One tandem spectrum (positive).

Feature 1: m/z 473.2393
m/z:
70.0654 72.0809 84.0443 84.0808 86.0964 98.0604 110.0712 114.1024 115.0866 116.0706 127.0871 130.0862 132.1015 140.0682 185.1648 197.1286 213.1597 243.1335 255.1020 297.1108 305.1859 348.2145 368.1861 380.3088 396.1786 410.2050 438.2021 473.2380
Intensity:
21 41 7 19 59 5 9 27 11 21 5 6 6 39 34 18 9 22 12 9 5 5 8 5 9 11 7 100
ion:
[C4H8N+] [C4H10N+] [C4H6NO+] [C5H10N+] [C5H12N+] [C5H8NO+] [C5H8N3+] [C5H12N3+] [C5H11N2O+] [C5H10NO2+] [C6H11N2O+] [C6H12NO2+] [C6H14NO2+] - [C10H21N2O+] [C10H17N2O2+] [C11H21N2O2+] [C11H19N2O4+] [C16H15O3+] - [C17H25N2O3+] - [C22H26NO4+] - [C21H24N4O4+•] - [C24H28N3O5+ loss of H2O + NH3] [precursor]
Result: Ion C24H33N4O6+, likely [M+H]+ of C24H32N4O6; structure open. This scan alone may not settle the call. Confidence 0.71. RT = 2.9 min

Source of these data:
Organism or sample type: Mus musculus
Mass spectrometer: Q Exactive
Preparation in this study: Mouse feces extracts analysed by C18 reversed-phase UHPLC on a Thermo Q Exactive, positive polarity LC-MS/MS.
Material: feces
Genotype: Fpr1 knockout
Medium: normal chow diet
Study: SEED - Fpr1
